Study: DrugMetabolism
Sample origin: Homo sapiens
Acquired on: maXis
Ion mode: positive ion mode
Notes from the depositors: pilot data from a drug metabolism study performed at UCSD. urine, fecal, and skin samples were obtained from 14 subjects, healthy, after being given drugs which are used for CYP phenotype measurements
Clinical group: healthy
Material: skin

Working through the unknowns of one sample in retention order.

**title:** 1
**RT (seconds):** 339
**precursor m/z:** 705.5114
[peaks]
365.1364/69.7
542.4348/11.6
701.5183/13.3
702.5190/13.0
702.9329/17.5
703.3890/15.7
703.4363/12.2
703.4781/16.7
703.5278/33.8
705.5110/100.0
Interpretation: Ion formula probably C36H74NaO11+. Another ion of the same compound would help confirm this.

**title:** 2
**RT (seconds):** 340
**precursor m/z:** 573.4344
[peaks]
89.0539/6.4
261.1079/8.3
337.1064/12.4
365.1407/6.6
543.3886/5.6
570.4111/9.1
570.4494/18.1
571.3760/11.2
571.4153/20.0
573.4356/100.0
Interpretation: The ion is C30H62NaO8+. Another ion of the same compound would help confirm this.

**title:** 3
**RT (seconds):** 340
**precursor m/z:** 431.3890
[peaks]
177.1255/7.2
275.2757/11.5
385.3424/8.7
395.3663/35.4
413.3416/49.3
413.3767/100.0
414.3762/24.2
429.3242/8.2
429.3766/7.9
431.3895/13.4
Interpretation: Ion formula probably C29H51O2+.
Peak assignments: m/z 431.3895 C29H51O2+ (precursor); m/z 413.3767 C29H49O+ (H2O lost); m/z 395.3663 C29H47+ (2 H2O lost); m/z 385.3424 C27H45O+ (C2H6O lost); m/z 177.1255 C12H17O+

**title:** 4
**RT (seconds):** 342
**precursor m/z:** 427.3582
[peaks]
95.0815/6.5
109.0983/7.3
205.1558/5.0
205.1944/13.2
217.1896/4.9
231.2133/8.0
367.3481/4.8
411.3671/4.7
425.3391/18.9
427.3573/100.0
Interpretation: Ion formula probably C29H47O2+.

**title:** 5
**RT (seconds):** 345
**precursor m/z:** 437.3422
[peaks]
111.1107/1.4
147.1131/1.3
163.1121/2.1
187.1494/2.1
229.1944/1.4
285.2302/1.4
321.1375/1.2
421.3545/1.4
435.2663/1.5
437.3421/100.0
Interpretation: Ion formula probably C30H45O2+.

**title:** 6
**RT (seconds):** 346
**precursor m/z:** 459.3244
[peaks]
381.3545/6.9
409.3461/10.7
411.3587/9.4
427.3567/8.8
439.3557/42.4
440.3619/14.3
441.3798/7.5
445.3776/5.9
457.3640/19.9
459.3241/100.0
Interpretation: Ion formula probably C30H44NaO2+. Another ion of the same compound would help confirm this.

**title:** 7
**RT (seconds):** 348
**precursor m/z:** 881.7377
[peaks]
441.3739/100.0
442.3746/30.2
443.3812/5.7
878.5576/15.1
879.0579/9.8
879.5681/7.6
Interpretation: Ion formula probably C60H97O4+.
Peak assignments: m/z 441.3739 C30H49O2+

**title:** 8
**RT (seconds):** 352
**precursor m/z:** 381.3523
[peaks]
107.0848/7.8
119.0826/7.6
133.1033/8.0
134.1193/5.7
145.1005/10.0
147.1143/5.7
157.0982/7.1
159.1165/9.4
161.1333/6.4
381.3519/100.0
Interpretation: The ion is C28H45+. This scan alone may not settle the call.

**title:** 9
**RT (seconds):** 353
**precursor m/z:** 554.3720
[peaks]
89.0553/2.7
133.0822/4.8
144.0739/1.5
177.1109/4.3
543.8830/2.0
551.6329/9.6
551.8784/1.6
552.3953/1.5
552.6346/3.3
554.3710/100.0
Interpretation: Not annotated.

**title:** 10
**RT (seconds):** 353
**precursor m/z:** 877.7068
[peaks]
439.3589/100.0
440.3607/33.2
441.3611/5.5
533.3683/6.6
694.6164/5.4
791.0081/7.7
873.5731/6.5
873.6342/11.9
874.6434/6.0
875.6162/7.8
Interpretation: Ion formula probably C60H93O4+. Another ion of the same compound would help confirm this.
Peak assignments: m/z 439.3589 C30H47O2+

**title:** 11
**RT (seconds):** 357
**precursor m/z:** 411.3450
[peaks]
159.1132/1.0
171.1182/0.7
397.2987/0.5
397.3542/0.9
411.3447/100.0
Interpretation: Ion formula probably C23H48NaO4+. Another ion of the same compound would help confirm this.

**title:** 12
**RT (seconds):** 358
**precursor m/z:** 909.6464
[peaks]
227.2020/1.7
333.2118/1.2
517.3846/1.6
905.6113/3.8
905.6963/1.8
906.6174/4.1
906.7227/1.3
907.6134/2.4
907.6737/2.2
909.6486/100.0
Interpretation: Ion formula probably C46H94NaO15+. Another ion of the same compound would help confirm this.

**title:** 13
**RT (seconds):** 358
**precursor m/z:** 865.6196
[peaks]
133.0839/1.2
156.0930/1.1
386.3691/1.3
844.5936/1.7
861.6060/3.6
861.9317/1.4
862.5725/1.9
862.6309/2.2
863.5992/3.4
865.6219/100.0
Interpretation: Ion formula probably C44H90NaO14+. Another ion of the same compound would help confirm this.

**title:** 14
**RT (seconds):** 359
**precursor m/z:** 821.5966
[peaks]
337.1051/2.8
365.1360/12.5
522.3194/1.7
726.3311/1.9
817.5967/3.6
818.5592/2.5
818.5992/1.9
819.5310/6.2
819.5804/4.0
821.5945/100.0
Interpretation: The ion is C42H86NaO13+. Another ion of the same compound would help confirm this.

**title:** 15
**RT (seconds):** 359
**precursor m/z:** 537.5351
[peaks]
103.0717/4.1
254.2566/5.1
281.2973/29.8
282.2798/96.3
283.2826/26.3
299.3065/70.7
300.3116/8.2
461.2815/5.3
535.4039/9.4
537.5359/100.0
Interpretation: [M+H]+ of C34H68N2O2; a weak lead is N-[2-(hexadecanoylamino)ethyl]hexadecanamide, CCCCCCCCCCCCCCCC(=O)NCCNC(=O)CCCCCCCCCCCCCCC or something close to it. Class: Fatty Acyls. This scan alone may not settle the call.
Ranked candidates for C34H68N2O2 [M+H]+: N-[2-(hexadecanoylamino)ethyl]hexadecanamide, CCCCCCCCCCCCCCCC(=O)NCCNC(=O)CCCCCCCCCCCCCCC: 62%; not listed: 38%
Peak assignments: m/z 537.5359 C34H69N2O2+ (precursor); m/z 299.3065 C18H39N2O+; m/z 282.2798 C18H36NO+

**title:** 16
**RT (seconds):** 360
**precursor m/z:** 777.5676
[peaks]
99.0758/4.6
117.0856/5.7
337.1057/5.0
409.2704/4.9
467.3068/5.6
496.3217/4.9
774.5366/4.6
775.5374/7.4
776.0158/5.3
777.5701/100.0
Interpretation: The ion is C40H82NaO12+. Another ion of the same compound would help confirm this.

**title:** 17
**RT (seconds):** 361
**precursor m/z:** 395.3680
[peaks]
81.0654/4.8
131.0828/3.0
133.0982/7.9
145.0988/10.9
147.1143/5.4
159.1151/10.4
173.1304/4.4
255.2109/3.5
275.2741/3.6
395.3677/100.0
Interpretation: Ion formula probably C29H47+.
Ranked candidates: Ikshusterol, CCC(CCC(C)C1CCC2C3C(O)C=C4CC(O)CCC4(C)C3CCC12C)C(C)C as [M+H-2H2O]+: 19%; Stigmast-4-ene-3,6-diol, CCC(CCC(C)C1CCC2C3CC(O)C4=CC(O)CCC4(C)C3CCC12C)C(C)C as [M+H-2H2O]+: 4%; CCC(CCC(C)C1CCC2C3C=CC4=CC=CCC4(C)C3CCC12C)C(C)C as [M+H]+: 4%; not listed: 73%
Peak assignments: m/z 395.3677 C29H47+ (precursor); m/z 275.2741 C20H35+; m/z 255.2109 C19H27+; m/z 173.1304 C13H17+; m/z 159.1151 C12H15+; m/z 145.0988 C11H13+

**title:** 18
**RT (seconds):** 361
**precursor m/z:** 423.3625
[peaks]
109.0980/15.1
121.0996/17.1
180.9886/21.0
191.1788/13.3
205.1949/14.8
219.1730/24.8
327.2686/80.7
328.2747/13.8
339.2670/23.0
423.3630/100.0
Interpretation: C30H47O+; most likely C30H46O as [M+H]+. No structure assigned.
Peak assignments: m/z 423.3630 C30H47O+ (precursor); m/z 339.2670 C24H35O+ (C6H12 lost); m/z 327.2686 C23H35O+ (C7H12 lost); m/z 219.1730 C15H23O+; m/z 205.1949 C15H25+; m/z 191.1788 C14H23+; m/z 121.0996 C9H13+

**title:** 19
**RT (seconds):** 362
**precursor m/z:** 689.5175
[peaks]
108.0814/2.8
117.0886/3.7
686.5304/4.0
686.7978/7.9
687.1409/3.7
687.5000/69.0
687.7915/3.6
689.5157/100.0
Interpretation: Ion formula probably C36H74NaO10+. Another ion of the same compound would help confirm this.

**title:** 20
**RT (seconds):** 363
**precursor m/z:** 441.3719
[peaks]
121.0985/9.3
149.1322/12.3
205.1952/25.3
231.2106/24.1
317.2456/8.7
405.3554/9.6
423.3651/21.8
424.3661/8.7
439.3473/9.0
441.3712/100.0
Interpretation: Ion formula probably C30H49O2+.

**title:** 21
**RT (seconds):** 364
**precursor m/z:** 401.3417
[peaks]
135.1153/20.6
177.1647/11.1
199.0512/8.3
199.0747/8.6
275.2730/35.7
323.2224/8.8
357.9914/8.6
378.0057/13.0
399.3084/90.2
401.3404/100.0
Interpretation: Ion formula probably C27H45O2+. This scan alone may not settle the call.

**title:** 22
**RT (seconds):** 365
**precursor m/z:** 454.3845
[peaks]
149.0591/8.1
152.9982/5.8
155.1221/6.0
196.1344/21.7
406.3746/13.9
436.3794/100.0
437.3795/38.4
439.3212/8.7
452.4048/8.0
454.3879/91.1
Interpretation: Ion formula probably C27H52NO4+. This scan alone may not settle the call.
Peak assignments: m/z 454.3879 C27H52NO4+ (precursor); m/z 436.3794 C27H50NO3+ (H2O lost); m/z 196.1344 C11H18NO2+; m/z 149.0591 C9H9O2+

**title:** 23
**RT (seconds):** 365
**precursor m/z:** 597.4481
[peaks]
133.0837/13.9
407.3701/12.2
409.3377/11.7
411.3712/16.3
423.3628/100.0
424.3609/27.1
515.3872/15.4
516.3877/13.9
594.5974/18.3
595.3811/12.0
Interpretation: Ion formula probably C38H61O5+. This scan alone may not settle the call.

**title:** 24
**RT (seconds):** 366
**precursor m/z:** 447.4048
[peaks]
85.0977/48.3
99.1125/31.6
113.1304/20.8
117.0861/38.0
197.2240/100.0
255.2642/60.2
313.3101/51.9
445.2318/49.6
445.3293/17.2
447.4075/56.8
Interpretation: Ion formula probably C26H55O5+. This scan alone may not settle the call. Much of the strong signal is not assigned to this ion.

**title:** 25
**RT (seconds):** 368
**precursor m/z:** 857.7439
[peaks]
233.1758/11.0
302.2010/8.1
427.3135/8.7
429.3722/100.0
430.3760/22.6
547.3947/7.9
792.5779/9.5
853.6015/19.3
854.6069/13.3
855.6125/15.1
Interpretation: Ion formula probably C58H97O4+. This scan alone may not settle the call.
Peak assignments: m/z 429.3722 C29H49O2+; m/z 233.1758 C12H25O4+

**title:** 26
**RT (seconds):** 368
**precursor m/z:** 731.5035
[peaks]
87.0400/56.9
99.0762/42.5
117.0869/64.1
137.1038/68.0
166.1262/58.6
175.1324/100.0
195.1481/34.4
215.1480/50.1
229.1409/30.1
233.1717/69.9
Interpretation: Ion formula probably C41H73NaO7P+. Another ion of the same compound would help confirm this. Much of the strong signal is not assigned to this ion.

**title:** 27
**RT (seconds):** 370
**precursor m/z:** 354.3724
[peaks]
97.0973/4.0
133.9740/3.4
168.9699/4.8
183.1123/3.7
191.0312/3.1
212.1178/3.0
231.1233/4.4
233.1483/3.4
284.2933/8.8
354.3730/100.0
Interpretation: Ion formula probably C23H48NO+. This scan alone may not settle the call.

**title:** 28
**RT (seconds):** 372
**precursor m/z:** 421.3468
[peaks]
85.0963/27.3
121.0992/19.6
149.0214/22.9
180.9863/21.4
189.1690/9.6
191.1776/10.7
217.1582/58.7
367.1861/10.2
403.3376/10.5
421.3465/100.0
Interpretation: Ion formula probably C30H45O+.

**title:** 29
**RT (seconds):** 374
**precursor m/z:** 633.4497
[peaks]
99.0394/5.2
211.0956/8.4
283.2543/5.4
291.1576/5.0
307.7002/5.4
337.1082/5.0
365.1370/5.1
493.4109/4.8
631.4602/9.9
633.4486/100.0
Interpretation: Ion formula probably C39H62NaO5+. Another ion of the same compound would help confirm this.

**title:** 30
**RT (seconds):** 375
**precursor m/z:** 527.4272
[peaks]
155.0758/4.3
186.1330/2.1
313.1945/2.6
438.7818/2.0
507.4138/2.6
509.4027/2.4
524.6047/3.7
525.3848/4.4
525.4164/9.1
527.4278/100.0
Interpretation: Ion formula probably C29H60NaO6+. Another ion of the same compound would help confirm this.

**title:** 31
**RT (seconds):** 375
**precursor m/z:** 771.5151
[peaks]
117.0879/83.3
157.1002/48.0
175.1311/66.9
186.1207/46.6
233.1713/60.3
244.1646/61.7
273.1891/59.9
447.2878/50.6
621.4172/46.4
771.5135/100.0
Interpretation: Unknown.

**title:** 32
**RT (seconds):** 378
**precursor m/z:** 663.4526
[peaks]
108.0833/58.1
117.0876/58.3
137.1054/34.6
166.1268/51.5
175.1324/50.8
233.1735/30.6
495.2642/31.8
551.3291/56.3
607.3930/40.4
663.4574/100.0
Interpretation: The ion is C42H64O4P+. This scan alone may not settle the call.

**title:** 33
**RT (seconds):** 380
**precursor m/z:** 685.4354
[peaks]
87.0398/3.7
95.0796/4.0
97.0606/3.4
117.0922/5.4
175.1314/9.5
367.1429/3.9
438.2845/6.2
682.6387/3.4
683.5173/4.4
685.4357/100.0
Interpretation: The ion is C42H63NaO4P+. Another ion of the same compound would help confirm this.

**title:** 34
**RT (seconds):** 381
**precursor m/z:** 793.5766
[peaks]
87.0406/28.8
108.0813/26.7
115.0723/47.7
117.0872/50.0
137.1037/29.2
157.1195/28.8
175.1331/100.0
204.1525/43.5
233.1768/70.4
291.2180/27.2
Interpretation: Ion formula probably C46H82O8P+. Another ion of the same compound would help confirm this.
